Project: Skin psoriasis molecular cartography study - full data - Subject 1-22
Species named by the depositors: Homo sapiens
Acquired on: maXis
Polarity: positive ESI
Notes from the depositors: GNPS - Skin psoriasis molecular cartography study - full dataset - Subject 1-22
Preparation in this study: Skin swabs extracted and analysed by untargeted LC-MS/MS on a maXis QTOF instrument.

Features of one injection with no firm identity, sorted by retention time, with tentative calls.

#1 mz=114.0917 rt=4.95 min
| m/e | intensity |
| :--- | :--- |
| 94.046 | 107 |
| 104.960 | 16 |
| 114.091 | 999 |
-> The ion is C6H12NO+. This scan alone may not settle the call.

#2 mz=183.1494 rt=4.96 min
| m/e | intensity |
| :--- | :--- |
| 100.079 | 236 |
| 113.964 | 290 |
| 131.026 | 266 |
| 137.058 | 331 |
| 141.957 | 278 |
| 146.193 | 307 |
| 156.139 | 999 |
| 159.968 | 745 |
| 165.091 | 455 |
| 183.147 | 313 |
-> Tentative composition C10H19N2O+. This spectrum alone may not be enough to confirm it. Some main peaks are unassigned, so the spectrum may be mixed.

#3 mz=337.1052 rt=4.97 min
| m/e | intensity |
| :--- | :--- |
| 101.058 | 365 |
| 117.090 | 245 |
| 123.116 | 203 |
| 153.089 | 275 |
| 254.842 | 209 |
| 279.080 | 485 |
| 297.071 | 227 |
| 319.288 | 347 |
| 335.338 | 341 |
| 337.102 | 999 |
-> The ion is C18H18NaO5+. This ion alone may not settle the call.

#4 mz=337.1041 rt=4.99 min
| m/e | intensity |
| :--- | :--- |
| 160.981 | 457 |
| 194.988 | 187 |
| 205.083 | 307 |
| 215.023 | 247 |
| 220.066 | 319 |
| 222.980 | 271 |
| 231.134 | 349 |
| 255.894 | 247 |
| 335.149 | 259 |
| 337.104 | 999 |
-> The ion is C18H18NaO5+. This ion alone may not settle the call. Some main peaks are unassigned, so the spectrum may be mixed.

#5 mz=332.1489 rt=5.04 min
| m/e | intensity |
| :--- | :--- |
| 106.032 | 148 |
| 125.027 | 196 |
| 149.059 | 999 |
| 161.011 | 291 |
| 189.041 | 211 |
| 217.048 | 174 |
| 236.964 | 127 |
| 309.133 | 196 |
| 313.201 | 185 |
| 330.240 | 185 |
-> Tentative composition C18H22NO5+.
Assigned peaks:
m/z 149.059 C9H9O2+
m/z 189.041 C10H7NO3+•
m/z 217.048 C12H9O4+

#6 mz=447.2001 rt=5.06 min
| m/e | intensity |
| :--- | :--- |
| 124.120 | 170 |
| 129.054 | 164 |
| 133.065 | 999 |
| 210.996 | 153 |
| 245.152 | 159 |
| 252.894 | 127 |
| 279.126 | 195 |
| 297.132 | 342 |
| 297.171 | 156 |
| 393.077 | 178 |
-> Tentative composition C24H31O8+.
Assigned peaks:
m/z 129.054 C6H9O3+
m/z 133.065 C9H9O+
m/z 245.152 C16H21O2+
m/z 297.132 C15H21O6+
m/z 297.171 C16H25O5+

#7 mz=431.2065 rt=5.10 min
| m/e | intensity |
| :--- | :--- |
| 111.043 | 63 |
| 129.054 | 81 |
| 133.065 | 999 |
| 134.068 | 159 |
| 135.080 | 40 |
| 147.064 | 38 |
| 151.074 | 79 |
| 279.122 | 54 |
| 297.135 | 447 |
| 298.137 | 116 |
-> Likely formula C24H30O7 ([M+H]+, ion C24H31O7+).
Assigned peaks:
m/z 111.043 C6H7O2+
m/z 129.054 C6H9O3+
m/z 133.065 C9H9O+
m/z 135.080 C9H11O+
m/z 151.074 C9H11O2+
m/z 279.122 C15H19O5+
m/z 297.135 C15H21O6+

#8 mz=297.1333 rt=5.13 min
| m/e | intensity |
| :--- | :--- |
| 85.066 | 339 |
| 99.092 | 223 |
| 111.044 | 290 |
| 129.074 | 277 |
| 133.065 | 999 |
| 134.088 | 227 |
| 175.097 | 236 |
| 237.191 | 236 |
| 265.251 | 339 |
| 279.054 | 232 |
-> No confident formula. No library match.

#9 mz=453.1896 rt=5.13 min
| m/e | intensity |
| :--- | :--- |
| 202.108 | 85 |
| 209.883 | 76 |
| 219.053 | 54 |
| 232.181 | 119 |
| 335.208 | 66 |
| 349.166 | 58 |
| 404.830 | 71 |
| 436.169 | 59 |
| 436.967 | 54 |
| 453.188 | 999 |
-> The ion is C24H30NaO7+. This ion alone may not settle the call.

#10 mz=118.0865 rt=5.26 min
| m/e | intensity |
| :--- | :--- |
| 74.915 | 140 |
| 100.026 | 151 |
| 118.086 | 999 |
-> Tentative composition C5H12NO2+. This scan alone may not settle the call.

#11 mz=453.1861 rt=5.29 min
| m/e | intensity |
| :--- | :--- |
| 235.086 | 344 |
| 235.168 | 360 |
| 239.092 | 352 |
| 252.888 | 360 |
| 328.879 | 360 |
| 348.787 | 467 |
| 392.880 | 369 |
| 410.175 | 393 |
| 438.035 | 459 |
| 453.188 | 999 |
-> Tentative composition C24H30NaO7+. This ion alone may not settle the call. Some main peaks are unassigned, so the spectrum may be mixed.

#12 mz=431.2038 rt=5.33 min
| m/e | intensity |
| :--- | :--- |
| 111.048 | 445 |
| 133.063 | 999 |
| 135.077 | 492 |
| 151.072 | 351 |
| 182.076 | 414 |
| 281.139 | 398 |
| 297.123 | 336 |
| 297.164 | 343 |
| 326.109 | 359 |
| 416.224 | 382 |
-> Tentative composition C24H31O7+. This scan alone may not settle the call. Some main peaks are unassigned, so the spectrum may be mixed.

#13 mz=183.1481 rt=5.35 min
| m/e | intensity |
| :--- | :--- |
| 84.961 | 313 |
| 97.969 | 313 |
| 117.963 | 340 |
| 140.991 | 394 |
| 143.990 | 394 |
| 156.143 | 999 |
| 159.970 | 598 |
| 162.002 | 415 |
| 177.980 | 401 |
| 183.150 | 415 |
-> Tentative composition C10H19N2O+. This spectrum alone may not be enough to confirm it. Some main peaks are unassigned, so the spectrum may be mixed.

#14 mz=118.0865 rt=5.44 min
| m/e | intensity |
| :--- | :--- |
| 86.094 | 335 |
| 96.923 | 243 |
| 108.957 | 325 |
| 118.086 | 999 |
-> Tentative composition C5H12NO2+.

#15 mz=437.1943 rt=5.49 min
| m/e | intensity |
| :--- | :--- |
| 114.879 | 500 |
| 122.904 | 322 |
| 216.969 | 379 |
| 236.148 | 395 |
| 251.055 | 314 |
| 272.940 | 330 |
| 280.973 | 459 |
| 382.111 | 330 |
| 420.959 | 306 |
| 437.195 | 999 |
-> Tentative composition C24H30NaO6+. This ion alone may not settle the call. Some main peaks are unassigned, so the spectrum may be mixed.

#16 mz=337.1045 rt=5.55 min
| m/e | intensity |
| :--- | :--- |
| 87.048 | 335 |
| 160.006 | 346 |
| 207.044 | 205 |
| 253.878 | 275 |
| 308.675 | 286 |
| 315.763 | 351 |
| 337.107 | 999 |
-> Tentative composition C18H18NaO5+. This ion alone may not settle the call.

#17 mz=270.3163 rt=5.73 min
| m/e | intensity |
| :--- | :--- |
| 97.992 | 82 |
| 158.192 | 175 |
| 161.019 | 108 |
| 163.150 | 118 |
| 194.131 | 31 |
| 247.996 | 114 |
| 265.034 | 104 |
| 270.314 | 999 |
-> Tentative composition C18H40N+.

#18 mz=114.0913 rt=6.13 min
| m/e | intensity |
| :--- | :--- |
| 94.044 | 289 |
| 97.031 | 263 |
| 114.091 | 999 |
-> Tentative composition C6H12NO+. This scan alone may not settle the call.

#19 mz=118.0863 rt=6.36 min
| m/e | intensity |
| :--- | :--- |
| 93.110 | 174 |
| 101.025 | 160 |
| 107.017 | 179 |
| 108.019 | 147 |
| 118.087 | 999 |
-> Tentative composition C5H12NO2+.

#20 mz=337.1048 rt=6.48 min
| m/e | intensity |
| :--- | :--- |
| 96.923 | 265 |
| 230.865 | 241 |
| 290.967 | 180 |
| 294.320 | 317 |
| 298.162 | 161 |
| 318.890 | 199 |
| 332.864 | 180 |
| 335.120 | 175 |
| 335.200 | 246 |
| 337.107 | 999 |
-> Tentative composition C18H18NaO5+. This ion alone may not settle the call. Some main peaks are unassigned, so the spectrum may be mixed.

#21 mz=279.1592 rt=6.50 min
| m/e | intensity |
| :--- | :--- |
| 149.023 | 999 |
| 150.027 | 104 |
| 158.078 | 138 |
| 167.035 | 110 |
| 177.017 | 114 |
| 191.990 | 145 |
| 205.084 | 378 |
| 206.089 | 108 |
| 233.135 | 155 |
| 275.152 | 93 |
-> The ion is C16H23O4+. This scan alone may not settle the call.

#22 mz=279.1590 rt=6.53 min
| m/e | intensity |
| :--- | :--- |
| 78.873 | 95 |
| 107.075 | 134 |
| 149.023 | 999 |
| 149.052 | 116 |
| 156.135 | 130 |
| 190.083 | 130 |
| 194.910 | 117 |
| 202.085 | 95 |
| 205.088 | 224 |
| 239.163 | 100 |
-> [M+H]+ of C16H22O4; a weak lead is Dibutyl phthalate, CCCCOC(=O)c1ccccc1C(=O)OCCCC or something close to it.
Possible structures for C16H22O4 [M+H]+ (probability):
Dibutyl phthalate, CCCCOC(=O)c1ccccc1C(=O)OCCCC (0.17)
other (0.83)
Assigned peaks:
m/z 149.023 C8H5O3+

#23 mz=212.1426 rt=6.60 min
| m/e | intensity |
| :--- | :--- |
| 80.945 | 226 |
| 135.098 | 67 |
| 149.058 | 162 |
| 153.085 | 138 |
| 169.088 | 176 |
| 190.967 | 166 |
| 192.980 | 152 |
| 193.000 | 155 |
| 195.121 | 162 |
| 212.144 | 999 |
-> Tentative composition C15H18N+. This scan alone may not settle the call.

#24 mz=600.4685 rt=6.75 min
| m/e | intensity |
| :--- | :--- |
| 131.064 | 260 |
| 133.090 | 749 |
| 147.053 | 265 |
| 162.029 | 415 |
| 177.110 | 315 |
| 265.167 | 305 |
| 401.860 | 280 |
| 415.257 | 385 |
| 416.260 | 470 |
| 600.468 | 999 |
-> The ion is C30H66NO10+. This scan alone may not settle the call. Some main peaks are unassigned, so the spectrum may be mixed.

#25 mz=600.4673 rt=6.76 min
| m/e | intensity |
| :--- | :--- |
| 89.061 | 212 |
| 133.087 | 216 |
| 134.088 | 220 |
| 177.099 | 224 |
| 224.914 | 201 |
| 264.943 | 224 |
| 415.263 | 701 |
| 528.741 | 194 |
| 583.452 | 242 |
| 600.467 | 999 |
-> Tentative composition C30H66NO10+. Some main peaks are unassigned, so the spectrum may be mixed.

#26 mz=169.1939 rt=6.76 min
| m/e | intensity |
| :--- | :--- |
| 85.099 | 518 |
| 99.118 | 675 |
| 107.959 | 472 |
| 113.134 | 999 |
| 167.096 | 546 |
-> Tentative composition C12H25+. This scan alone may not settle the call. Some main peaks are unassigned, so the spectrum may be mixed.

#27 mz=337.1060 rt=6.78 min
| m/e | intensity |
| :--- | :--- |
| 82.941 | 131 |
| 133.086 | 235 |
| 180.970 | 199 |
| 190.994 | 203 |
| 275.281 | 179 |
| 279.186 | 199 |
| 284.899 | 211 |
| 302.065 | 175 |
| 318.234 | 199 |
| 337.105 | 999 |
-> Tentative composition C18H18NaO5+. This ion alone may not settle the call.

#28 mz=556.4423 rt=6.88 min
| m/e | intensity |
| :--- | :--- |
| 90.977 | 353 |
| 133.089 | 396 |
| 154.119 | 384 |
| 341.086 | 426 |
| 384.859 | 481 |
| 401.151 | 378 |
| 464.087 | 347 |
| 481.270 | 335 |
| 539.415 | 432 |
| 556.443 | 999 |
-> Tentative composition C28H62NO9+. Some main peaks are unassigned, so the spectrum may be mixed.

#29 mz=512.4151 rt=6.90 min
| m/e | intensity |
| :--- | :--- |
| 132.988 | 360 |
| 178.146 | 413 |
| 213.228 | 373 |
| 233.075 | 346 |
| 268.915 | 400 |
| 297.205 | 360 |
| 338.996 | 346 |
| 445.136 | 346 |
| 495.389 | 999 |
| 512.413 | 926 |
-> The ion is C26H58NO8+. This scan alone may not settle the call. Some main peaks are unassigned, so the spectrum may be mixed.

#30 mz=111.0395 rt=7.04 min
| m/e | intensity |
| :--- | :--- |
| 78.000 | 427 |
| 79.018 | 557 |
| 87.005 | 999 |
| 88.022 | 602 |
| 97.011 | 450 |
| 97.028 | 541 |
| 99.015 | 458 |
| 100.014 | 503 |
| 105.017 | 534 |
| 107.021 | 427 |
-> No confident formula. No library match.
